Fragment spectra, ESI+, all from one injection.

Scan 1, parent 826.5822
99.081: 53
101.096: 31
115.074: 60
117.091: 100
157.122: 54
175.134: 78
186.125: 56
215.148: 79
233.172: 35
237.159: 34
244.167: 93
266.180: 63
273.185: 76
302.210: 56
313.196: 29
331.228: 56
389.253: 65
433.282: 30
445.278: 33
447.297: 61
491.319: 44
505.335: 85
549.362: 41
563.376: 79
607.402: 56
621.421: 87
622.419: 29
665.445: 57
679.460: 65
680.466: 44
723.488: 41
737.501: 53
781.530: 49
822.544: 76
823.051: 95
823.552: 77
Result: By mass alone: 157.122 C9H17O2+, 117.091 C6H13O2+, 101.096 C6H13O+. No confident formula. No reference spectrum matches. RT = 505 s

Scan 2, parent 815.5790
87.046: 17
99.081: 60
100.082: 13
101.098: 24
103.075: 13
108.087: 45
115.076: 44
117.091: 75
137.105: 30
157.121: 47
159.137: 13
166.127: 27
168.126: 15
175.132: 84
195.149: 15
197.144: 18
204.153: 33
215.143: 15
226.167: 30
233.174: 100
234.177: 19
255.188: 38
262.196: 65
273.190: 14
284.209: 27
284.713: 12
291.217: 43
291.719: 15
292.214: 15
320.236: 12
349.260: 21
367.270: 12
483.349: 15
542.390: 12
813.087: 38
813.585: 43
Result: By mass alone: 117.091 C6H13O2+, 115.076 C6H11O2+, 99.081 C6H11O+. No confident formula. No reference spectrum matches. RT = 506 s

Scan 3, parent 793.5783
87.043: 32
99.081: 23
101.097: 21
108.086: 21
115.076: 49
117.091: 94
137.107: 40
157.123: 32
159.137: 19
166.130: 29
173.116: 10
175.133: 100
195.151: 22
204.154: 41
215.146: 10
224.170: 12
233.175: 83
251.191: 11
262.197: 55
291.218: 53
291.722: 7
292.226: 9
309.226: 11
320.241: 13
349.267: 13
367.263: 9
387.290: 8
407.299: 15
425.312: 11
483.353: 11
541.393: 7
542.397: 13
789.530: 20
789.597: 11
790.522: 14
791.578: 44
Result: By mass alone: 137.107 C8H13N2+, 117.091 C6H13O2+. No confident formula. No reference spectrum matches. RT = 507 s

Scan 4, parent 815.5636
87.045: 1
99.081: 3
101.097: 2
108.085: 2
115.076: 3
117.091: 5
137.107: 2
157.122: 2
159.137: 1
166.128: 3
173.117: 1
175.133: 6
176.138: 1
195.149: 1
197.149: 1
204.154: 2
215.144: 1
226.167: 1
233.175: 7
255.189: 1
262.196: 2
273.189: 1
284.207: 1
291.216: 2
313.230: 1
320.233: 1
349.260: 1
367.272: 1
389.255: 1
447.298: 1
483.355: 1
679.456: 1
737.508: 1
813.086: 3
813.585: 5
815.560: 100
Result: By mass alone: 173.117 C9H17O3+, 157.122 C9H17O2+, 137.107 C8H13N2+, 117.091 C6H13O2+, 115.076 C6H11O2+, 101.097 C6H13O+, 87.045 C4H7O2+. No confident formula. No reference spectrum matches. RT = 507 s

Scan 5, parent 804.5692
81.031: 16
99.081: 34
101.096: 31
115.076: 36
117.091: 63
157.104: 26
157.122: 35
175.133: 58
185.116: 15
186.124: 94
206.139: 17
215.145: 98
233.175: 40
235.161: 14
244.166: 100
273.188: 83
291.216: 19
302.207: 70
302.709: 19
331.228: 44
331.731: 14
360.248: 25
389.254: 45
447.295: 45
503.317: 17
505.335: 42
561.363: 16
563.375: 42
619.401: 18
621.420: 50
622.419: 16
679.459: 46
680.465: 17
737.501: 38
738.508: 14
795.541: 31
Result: By mass alone: 157.122 C9H17O2+, 117.091 C6H13O2+, 115.076 C6H11O2+, 101.096 C6H13O+, 99.081 C6H11O+. No confident formula. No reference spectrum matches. RT = 508 s

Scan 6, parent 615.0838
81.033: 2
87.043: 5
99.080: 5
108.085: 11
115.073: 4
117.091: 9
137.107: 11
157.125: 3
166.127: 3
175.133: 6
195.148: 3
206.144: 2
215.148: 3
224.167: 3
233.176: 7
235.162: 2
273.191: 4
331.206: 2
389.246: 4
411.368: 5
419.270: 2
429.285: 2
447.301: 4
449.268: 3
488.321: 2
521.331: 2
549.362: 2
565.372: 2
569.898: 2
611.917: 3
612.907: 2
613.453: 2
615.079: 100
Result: By mass alone: 137.107 C8H13N2+, 117.091 C6H13O2+, 99.080 C6H11O+, 81.033 C5H5O+. No confident formula. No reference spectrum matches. RT = 508 s

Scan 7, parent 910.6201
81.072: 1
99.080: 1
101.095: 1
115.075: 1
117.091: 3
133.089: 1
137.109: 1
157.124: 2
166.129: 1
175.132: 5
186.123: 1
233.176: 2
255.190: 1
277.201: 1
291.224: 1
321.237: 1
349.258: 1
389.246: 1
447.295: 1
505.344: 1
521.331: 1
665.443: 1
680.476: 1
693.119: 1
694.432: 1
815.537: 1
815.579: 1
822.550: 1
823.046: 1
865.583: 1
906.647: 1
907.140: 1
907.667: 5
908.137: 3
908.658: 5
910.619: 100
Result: By mass alone: 117.091 C6H13O2+, 115.075 C6H11O2+, 99.080 C6H11O+. No confident formula. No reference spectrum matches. RT = 509 s

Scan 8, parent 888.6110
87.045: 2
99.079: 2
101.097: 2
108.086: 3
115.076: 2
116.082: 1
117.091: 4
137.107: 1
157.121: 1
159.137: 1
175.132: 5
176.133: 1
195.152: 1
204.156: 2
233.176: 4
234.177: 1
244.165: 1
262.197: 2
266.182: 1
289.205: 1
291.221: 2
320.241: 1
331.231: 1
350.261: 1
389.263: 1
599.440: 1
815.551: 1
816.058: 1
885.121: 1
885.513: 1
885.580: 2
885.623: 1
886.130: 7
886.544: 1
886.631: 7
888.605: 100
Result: By mass alone: 137.107 C8H13N2+, 117.091 C6H13O2+, 115.076 C6H11O2+, 101.097 C6H13O+, 87.045 C4H7O2+. No confident formula. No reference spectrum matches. RT = 510 s

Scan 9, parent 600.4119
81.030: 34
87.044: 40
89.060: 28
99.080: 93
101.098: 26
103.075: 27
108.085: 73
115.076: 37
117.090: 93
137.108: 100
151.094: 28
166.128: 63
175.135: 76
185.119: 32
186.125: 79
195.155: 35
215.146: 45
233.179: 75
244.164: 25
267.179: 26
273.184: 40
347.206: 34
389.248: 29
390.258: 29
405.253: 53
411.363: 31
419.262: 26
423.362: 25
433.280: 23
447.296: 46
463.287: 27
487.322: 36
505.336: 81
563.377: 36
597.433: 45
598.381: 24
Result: By mass alone: 137.108 C8H13N2+, 89.060 C4H9O2+, 87.044 C4H7O2+. No confident formula. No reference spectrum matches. RT = 510 s

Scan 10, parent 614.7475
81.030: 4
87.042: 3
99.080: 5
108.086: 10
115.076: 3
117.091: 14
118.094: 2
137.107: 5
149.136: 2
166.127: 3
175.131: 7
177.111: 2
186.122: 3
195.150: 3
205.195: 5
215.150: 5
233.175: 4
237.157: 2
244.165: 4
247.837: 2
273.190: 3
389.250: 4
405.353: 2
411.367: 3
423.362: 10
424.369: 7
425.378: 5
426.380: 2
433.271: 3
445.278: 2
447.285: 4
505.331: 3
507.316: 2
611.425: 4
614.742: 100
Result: By mass alone: 137.107 C8H13N2+, 117.091 C6H13O2+, 115.076 C6H11O2+. No confident formula. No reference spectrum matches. RT = 510 s

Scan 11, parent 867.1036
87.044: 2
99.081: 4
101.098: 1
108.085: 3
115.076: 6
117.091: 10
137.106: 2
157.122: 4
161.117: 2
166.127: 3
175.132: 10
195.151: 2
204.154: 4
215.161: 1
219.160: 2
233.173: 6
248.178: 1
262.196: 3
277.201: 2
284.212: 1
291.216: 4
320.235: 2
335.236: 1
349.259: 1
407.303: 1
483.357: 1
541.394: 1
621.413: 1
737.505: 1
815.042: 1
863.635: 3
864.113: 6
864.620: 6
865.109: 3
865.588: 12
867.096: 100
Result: By mass alone: 161.117 C8H17O3+, 157.122 C9H17O2+, 117.091 C6H13O2+, 87.044 C4H7O2+. No confident formula. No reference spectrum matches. RT = 511 s

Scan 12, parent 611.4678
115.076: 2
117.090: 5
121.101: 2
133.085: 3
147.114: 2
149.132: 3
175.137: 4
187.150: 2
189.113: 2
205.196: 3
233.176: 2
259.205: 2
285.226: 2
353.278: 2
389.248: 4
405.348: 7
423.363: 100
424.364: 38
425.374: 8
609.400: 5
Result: C39H63O5+; most likely C39H62O5 as [M+H]+. No structure assigned. Class: Prenol lipids. This scan alone may not settle the call. Estimated probability 0.81. RT = 513 s.
Peak assignments: 117.090 C6H13O2+; 423.363 C30H47O+

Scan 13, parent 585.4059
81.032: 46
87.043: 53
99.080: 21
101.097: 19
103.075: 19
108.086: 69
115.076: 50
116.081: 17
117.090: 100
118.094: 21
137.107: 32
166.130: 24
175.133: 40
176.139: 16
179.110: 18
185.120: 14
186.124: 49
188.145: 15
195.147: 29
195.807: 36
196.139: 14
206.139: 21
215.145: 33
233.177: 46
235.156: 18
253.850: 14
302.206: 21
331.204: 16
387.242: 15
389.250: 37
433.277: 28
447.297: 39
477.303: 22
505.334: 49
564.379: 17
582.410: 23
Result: By mass alone: 137.107 C8H13N2+, 103.075 C5H11O2+, 87.043 C4H7O2+. No confident formula. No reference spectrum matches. RT = 513 s

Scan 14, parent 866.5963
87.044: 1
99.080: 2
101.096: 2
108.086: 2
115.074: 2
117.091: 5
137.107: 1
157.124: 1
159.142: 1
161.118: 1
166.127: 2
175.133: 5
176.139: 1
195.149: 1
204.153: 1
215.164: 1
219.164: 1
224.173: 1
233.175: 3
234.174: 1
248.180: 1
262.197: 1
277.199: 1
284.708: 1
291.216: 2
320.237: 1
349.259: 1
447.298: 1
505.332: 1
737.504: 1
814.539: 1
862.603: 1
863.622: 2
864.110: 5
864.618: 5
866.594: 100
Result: By mass alone: 161.118 C8H17O3+, 137.107 C8H13N2+, 117.091 C6H13O2+, 101.096 C6H13O+, 99.080 C6H11O+, 87.044 C4H7O2+. No confident formula. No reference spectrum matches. RT = 513 s

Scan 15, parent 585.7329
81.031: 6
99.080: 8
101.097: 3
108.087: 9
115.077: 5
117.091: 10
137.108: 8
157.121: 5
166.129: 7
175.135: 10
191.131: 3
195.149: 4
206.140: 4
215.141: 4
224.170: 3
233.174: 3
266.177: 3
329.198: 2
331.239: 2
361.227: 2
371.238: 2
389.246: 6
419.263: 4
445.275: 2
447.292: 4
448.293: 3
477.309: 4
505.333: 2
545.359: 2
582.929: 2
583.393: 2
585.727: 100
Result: By mass alone: 137.108 C8H13N2+, 117.091 C6H13O2+, 99.080 C6H11O+. No confident formula. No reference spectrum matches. RT = 514 s

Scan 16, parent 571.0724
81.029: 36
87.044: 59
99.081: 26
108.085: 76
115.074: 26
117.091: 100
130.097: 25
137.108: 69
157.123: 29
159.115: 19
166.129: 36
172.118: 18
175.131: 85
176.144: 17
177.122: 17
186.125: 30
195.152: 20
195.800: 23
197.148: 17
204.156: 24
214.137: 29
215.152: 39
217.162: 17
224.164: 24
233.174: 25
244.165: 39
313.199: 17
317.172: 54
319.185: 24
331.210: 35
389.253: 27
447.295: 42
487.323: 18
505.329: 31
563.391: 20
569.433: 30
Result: By mass alone: 130.097 C5H12N3O+, 117.091 C6H13O2+, 87.044 C4H7O2+. No confident formula. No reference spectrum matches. RT = 514 s
